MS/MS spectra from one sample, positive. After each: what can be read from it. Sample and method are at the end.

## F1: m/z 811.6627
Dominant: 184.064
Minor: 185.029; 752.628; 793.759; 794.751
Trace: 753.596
A weak lead: SM 42:3;O2, C47H91N2O6P, [M+H]+. Estimated probability 0.63. Retention time: 59.2 min.
Peaks: 752.628 C45H87NO5P+ loss of C2H5NO

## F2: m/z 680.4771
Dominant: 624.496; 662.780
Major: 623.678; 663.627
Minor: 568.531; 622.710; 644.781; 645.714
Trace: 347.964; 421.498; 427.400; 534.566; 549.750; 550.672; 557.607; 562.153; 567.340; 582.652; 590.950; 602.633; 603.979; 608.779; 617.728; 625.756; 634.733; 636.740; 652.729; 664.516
Tentative composition C42H67NO4P+. Another ion of the same compound would help confirm this. Retention time: 59.2 min.

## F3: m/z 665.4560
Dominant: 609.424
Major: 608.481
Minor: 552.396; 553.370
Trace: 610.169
The ion is C42H64O4P+. The selected precursor is its M+2 isotope peak. Retention time: 59.2 min.

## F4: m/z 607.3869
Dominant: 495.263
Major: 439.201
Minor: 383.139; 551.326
Likely formula C38H55O4P ([M+H]+, ion C38H56O4P+). Likely class: Organic phosphoric acids and derivatives. Estimated probability 0.88. Retention time: 59.2 min.
Candidates for C38H55O4P [M+H]+, with the chance of each: CC(C)(C)c1ccc(OP(=O)(Oc2ccc(C(C)(C)C)cc2C(C)(C)C)Oc2ccc(C(C)(C)C)cc2C(C)(C)C)cc1 (in silico), p=0.16; (2-tert-butylphenyl) bis(2,4-ditert-butylphenyl) phosphate, CC(C)(C)c1ccc(OP(=O)(Oc2ccccc2C(C)(C)C)Oc2ccc(C(C)(C)C)cc2C(C)(C)C)c(C(C)(C)C)c1, p=0.04; not listed, p=0.80
Peaks: 551.326 C34H48O4P+ loss of C4H8; 495.263 C30H40O4P+ loss of C8H16; 439.201 C26H32O4P+ loss of C12H24; 383.139 C22H24O4P+

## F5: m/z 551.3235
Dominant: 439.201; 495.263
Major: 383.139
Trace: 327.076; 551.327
Likely formula C34H47O4P ([M+H]+, ion C34H48O4P+). Estimated probability 0.75. Retention time: 59.3 min.
Candidates for C34H47O4P [M+H]+, with the chance of each: bis(2,4-ditert-butylphenyl) phenyl phosphate, CC(C)(C)c1ccc(OP(=O)(Oc2ccccc2)Oc2ccc(C(C)(C)C)cc2C(C)(C)C)c(C(C)(C)C)c1, p=0.28; CC(C)(C)c1ccc(OP(=O)(Oc2ccc(C(C)(C)C)cc2)Oc2ccc(C(C)(C)C)cc2C(C)(C)C)cc1 (in silico), p=0.03; not listed, p=0.69
Peaks: 551.327 C34H48O4P+ (precursor); 495.263 C30H40O4P+ loss of C4H8; 439.201 C26H32O4P+ loss of C8H16; 383.139 C22H24O4P+ loss of C12H24

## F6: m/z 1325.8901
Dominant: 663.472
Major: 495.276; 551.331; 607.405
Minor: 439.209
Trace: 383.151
Tentative composition C84H127O8P2+. Another ion of the same compound would help confirm this. Much of the strong signal is not assigned to this ion. Retention time: 59.3 min.

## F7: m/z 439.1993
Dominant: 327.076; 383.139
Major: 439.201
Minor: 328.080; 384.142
Likely formula C26H31O4P ([M+H]+, ion C26H32O4P+). Estimated probability 0.78. Retention time: 59.3 min.
Candidates for C26H31O4P [M+H]+, with the chance of each: bis(4-tert-butylphenyl) phenyl phosphate, CC(C)(C)c1ccc(OP(=O)(Oc2ccccc2)Oc2ccc(C(C)(C)C)cc2)cc1, p=0.30; bis(2-tert-butylphenyl) phenyl phosphate, CC(C)(C)c1ccccc1OP(=O)(Oc1ccccc1)Oc1ccccc1C(C)(C)C, p=0.12; (2,4-ditert-butylphenyl) diphenyl phosphate, CC(C)(C)c1ccc(OP(=O)(Oc2ccccc2)Oc2ccccc2)c(C(C)(C)C)c1, p=0.03; not listed, p=0.55
Peaks: 439.201 C26H32O4P+ (precursor); 383.139 C22H24O4P+ loss of C4H8; 327.076 C18H16O4P+ loss of C8H16

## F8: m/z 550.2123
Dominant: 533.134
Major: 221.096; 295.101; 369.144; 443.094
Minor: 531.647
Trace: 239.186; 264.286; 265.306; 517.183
Reads as siloxane background ion. This scan alone may not settle the call. Estimated probability 0.86. Retention time: 59.4 min.

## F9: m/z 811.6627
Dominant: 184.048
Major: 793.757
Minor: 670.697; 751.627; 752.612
Likely formula C47H91N2O6P ([M+H]+, ion C47H92N2O6P+). This scan alone may not settle the call. Estimated probability 0.75. Retention time: 59.8 min.

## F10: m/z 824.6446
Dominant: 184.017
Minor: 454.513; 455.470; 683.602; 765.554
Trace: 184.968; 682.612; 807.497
Tentative composition C48H91NO7P+. Retention time: 60.1 min.

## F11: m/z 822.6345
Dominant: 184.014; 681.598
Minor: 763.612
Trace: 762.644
Tentative composition C48H89NO7P+. This scan alone may not settle the call. Retention time: 60.1 min.

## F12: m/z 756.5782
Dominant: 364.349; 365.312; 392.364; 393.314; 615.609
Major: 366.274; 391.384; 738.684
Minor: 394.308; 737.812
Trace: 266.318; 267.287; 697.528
Tentative composition C43H81NO7P+. The selected precursor is its M+2 isotope peak. Retention time: 60.1 min.

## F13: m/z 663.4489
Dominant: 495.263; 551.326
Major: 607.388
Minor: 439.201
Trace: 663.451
[M+H]+ of C42H63O4P; probably Tris(2,4-di-tert-butylphenyl)phosphate, CC(C)(C)c1ccc(OP(=O)(Oc2ccc(C(C)(C)C)cc2C(C)(C)C)Oc2ccc(C(C)(C)C)cc2C(C)(C)C)c(C(C)(C)C)c1 or a near isomer. Likely class: Organic phosphoric acids and derivatives. Estimated probability 0.75. Retention time: 60.2 min.
Candidates for C42H63O4P [M+H]+, with the chance of each: Tris(2,4-di-tert-butylphenyl)phosphate, CC(C)(C)c1ccc(OP(=O)(Oc2ccc(C(C)(C)C)cc2C(C)(C)C)Oc2ccc(C(C)(C)C)cc2C(C)(C)C)c(C(C)(C)C)c1, p=0.40; tris(3,5-ditert-butylphenyl) phosphate, CC(C)(C)c1cc(OP(=O)(Oc2cc(C(C)(C)C)cc(C(C)(C)C)c2)Oc2cc(C(C)(C)C)cc(C(C)(C)C)c2)cc(C(C)(C)C)c1, p=0.04; not listed, p=0.56
Peaks: 663.451 C42H64O4P+ (precursor); 607.388 C38H56O4P+ loss of C4H8; 551.326 C34H48O4P+ loss of C8H16; 495.263 C30H40O4P+ loss of C12H24; 439.201 C26H32O4P+

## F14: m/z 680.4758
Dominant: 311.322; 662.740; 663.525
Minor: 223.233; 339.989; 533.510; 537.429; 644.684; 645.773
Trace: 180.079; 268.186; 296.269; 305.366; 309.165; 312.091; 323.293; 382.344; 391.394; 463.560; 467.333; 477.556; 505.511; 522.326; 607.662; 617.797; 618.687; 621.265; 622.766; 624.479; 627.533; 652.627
The ion is C42H67NO4P+. Another ion of the same compound would help confirm this. Much of the strong signal is not assigned to this ion. Retention time: 60.2 min.

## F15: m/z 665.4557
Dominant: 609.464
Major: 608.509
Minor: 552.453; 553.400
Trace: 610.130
The ion is C42H64O4P+. The selected precursor is its M+2 isotope peak. Retention time: 60.2 min.

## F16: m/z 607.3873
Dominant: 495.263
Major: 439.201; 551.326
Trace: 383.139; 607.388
Likely formula C38H55O4P ([M+H]+, ion C38H56O4P+). Likely class: Organic phosphoric acids and derivatives. Estimated probability 0.88. Retention time: 60.3 min.
Candidates for C38H55O4P [M+H]+, with the chance of each: CC(C)(C)c1ccc(OP(=O)(Oc2ccc(C(C)(C)C)cc2C(C)(C)C)Oc2ccc(C(C)(C)C)cc2C(C)(C)C)cc1 (in silico), p=0.16; (2-tert-butylphenyl) bis(2,4-ditert-butylphenyl) phosphate, CC(C)(C)c1ccc(OP(=O)(Oc2ccccc2C(C)(C)C)Oc2ccc(C(C)(C)C)cc2C(C)(C)C)c(C(C)(C)C)c1, p=0.04; not listed, p=0.80
Peaks: 607.388 C38H56O4P+ (precursor); 551.326 C34H48O4P+ loss of C4H8; 495.263 C30H40O4P+ loss of C8H16; 439.201 C26H32O4P+ loss of C12H24

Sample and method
Organism or sample type: Homo sapiens
Acquired on: LTQ Orbitrap Velos
Study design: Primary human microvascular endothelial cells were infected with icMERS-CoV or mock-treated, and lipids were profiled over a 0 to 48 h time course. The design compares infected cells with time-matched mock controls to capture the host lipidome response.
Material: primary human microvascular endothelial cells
Treatment: mock infection
Method: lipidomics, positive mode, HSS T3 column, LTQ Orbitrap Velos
Time: 24 h
Extract: MPLEx chloroform phase (lipids)
Dataset: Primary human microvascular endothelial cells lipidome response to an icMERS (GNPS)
